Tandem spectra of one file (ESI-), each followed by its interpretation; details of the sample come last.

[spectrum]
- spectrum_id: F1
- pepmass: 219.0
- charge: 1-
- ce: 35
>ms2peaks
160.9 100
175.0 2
The ion is C8H5Cl2O3-. A better scan would help confirm this. RT = 2882 s

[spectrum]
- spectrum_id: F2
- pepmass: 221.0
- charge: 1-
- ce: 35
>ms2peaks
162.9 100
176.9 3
Best ion formula, uncertain: C8H5Cl2O3-. The selected precursor is its M+2 isotope peak. RT = 2881 s

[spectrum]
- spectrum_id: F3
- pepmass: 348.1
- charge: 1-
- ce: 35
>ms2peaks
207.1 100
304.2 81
[M-H]- of C16H19N3O4S; a weak lead is Ampicillin, CC1(C)SC2C(NC(=O)C(N)c3ccccc3)C(=O)N2C1C(=O)O or something close to it. A better scan would help confirm this. RT = 2886 s.
Structure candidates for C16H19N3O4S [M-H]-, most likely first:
Ampicillin, CC1(C)SC2C(NC(=O)C(N)c3ccccc3)C(=O)N2C1C(=O)O: 0.68
Penicillin T, CC1(C)SC2C(NC(=O)Cc3ccc(N)cc3)C(=O)N2C1C(=O)O: 0.03
none of these: 0.29

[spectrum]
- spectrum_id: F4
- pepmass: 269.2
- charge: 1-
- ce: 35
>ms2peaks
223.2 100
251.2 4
Best ion formula, uncertain: C16H29O3-. A better scan would help confirm this. RT = 2845 s

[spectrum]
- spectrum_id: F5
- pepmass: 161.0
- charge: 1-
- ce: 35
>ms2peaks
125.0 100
Best ion formula, uncertain: C6H3Cl2O-. A better scan would help confirm this. RT = 2807 s

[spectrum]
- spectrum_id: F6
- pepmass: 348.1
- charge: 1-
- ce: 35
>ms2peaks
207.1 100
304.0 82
Best ion formula, uncertain: C16H18N3O4S-. A better scan would help confirm this. RT = 2836 s

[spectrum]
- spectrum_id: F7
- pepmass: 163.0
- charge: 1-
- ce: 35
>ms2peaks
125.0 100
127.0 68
Reads as inorganic or metal-containing ion. A better scan would help confirm this. RT = 2869 s

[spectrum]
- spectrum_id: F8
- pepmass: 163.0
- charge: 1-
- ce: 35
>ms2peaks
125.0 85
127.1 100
Best ion formula, uncertain: C6H3Cl2O-. The selected precursor is its M+2 isotope peak. RT = 2819 s

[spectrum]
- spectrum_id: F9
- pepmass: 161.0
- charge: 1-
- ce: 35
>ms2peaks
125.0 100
Best ion formula, uncertain: C6H3Cl2O-. A better scan would help confirm this. RT = 2843 s

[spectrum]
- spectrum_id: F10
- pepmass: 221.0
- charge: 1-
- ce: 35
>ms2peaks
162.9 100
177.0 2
Best ion formula, uncertain: C8H5Cl2O3-. The selected precursor is its M+2 isotope peak. RT = 2837 s

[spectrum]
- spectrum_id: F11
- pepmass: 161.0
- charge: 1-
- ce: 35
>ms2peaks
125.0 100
Best ion formula, uncertain: C6H3Cl2O-. Possibly formed in the source. RT = 2885 s

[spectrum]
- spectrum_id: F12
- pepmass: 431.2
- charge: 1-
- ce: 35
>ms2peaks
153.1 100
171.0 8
Best ion formula, uncertain: C21H36O7P-. A better scan would help confirm this. RT = 2875 s

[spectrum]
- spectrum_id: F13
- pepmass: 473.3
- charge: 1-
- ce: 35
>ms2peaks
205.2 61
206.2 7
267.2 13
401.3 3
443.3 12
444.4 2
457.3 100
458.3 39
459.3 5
The ion is C28H42O4P-. A better scan would help confirm this. RT = 2898 s

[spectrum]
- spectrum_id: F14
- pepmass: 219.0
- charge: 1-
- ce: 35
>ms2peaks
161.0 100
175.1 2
The ion is C8H5Cl2O3-. RT = 2836 s

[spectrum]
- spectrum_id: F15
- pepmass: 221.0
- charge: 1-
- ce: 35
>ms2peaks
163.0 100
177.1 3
The ion is C8H5Cl2O3-. The selected precursor is its M+2 isotope peak. RT = 2796 s

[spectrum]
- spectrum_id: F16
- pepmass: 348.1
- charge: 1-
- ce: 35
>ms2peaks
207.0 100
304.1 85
[M-H]- of C16H19N3O4S; a weak lead is Ampicillin, CC1(C)SC2C(NC(=O)C(N)c3ccccc3)C(=O)N2C1C(=O)O or something close to it. A better scan would help confirm this. RT = 2791 s.
Structure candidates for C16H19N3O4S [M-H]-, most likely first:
Ampicillin, CC1(C)SC2C(NC(=O)C(N)c3ccccc3)C(=O)N2C1C(=O)O: 0.56
CC1(C)SC2CN(NC(=O)Cc3ccccc3)C(=O)N2C1C(=O)O: 0.06
Penicillin T, CC1(C)SC2C(NC(=O)Cc3ccc(N)cc3)C(=O)N2C1C(=O)O: 0.06
cephradine, CC1=C(C(=O)O)N2C(=O)C(NC(=O)C(N)C3=CCC=CC3)C2SC1: 0.04
none of these: 0.28

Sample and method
Listed for the study as a whole: Jatropha curcas, blank sample
MS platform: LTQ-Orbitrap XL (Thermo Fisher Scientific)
This injection: tissue: fruit; isolate: KDRI2022_SE15_JC0001; dev stage: stage 1 (female flower-buds)
Project: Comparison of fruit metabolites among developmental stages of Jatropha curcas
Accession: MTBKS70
